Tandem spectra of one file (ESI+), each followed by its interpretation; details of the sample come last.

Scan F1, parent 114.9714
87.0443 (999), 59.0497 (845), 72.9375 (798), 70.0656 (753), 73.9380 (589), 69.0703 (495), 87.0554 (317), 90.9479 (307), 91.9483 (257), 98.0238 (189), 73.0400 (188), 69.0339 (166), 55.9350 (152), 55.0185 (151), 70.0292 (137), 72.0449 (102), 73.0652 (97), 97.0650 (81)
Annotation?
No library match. No confident formula. It comes off at 437 s.

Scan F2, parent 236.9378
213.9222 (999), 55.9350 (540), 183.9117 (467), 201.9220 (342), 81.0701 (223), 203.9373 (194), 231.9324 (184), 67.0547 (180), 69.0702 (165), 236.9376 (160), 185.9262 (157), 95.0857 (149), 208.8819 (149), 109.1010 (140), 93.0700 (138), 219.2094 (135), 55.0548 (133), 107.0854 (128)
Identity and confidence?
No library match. No confident formula. It comes off at 438 s.

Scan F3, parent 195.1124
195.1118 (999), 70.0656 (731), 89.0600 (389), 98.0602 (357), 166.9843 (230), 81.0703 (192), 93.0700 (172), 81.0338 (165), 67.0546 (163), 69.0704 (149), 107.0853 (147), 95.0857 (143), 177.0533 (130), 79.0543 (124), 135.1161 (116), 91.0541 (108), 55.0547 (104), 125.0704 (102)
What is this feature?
Best ion formula, uncertain: C10H15N2O2+. Estimated probability 0.55. It comes off at 438 s.
Ranked candidates for C10H14N2O2 [M+H]+: O=C1C2CCCN2C(=O)C2CCCN12 35%; none of these 65%

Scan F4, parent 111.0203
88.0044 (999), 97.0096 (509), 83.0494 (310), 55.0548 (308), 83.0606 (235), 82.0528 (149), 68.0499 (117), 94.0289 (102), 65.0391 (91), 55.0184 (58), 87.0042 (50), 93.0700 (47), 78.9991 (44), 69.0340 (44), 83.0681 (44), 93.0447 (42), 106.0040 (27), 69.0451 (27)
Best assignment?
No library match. No confident formula. By mass alone: 55.0184 C3H3O+. It comes off at 438 s.

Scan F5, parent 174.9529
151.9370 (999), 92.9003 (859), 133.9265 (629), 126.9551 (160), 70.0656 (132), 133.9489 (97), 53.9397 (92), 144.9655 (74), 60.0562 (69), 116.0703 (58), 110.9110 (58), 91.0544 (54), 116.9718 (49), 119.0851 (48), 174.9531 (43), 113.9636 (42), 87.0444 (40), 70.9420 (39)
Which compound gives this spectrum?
Likely inorganic or metal-containing ion. Estimated probability 0.80. It comes off at 440 s.

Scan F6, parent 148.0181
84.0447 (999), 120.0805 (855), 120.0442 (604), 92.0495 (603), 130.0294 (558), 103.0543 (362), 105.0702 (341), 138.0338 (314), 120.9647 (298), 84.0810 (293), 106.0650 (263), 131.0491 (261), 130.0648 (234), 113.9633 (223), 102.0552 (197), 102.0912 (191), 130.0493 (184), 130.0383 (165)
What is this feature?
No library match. No confident formula. By mass alone: 84.0447 C4H6NO+. Often a marker: 84.0447 (glutamate or glutamine fragment); isomers are possible. It comes off at 440 s.

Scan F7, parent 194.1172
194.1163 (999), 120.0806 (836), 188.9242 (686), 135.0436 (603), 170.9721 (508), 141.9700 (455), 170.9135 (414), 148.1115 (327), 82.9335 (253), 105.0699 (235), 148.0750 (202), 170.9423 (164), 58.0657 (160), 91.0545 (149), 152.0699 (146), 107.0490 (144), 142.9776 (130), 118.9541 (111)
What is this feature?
Likely formula C11H15NO2 ([M+H]+, ion C11H16NO2+). Estimated probability 0.78. It comes off at 441 s.

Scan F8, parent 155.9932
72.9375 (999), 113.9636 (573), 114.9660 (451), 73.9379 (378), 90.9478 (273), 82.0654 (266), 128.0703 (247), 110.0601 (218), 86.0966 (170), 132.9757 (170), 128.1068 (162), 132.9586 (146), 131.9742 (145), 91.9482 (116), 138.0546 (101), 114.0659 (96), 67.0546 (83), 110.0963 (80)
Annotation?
Likely inorganic or metal-containing ion. Estimated probability 0.80. It comes off at 443 s.

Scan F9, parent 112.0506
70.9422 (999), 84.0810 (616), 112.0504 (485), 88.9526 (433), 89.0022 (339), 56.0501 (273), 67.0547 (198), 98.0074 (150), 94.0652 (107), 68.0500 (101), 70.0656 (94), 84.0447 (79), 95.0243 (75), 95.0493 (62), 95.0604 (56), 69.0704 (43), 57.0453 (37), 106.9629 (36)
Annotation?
Best ion formula, uncertain: C4H6N3O+. This spectrum alone may not be enough to confirm it. Some main peaks are unassigned, so the spectrum may be mixed. It comes off at 444 s.

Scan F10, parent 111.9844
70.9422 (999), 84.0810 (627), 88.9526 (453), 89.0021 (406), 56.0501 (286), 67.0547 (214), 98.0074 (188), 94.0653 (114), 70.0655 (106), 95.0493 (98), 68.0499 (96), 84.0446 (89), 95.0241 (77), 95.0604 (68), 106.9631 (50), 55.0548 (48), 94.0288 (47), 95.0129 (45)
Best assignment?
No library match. No confident formula. It comes off at 445 s.

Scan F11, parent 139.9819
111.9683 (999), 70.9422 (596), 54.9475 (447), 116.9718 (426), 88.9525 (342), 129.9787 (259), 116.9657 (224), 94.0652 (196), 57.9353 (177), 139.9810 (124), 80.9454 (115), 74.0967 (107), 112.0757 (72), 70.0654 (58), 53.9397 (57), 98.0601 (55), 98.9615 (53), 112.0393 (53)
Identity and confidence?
Likely inorganic or metal-containing ion. Estimated probability 0.80. It comes off at 446 s.

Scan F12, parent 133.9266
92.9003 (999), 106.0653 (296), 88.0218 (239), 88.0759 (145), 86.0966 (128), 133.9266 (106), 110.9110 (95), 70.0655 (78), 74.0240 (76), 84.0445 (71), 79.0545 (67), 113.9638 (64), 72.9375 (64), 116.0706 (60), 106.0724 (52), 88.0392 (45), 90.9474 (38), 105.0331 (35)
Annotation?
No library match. No confident formula. It comes off at 446 s.

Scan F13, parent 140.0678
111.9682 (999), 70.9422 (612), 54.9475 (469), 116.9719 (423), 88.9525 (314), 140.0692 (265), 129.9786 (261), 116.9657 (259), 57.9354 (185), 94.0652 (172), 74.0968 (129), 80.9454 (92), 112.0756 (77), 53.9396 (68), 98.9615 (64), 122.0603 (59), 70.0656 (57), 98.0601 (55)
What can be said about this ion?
Best ion formula, uncertain: C5H11NNaO2+. This spectrum alone may not be enough to confirm it. Some main peaks are unassigned, so the spectrum may be mixed. It comes off at 447 s.

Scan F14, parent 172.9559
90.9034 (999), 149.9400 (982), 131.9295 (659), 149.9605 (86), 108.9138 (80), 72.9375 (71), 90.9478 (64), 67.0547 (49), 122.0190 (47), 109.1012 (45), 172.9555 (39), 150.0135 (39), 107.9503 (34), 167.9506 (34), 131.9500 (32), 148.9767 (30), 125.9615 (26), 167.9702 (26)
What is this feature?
Likely inorganic or metal-containing ion. Estimated probability 0.80. It comes off at 450 s.

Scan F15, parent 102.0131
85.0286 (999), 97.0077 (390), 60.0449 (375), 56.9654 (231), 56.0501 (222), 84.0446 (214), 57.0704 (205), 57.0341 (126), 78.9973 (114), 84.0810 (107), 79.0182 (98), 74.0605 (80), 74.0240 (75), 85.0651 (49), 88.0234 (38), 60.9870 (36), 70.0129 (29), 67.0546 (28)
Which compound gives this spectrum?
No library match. No confident formula. By mass alone: 57.0341 C3H5O+. It comes off at 450 s.

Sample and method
MS platform: Q Exactive Plus
Preparation in this study: Standard at 10 uM in 100% LC-MS-grade methanol, run on a C8 column, Q Exactive Plus.
Method: C8 column, Q Exactive Plus
Extract: 100% LC-MS-grade methanol
Material: octadecenamide
Run type: standard
Dose: 10 uM
Project: Wildling Project Octadecenamide Standard
Tags: Microbiome, Diet
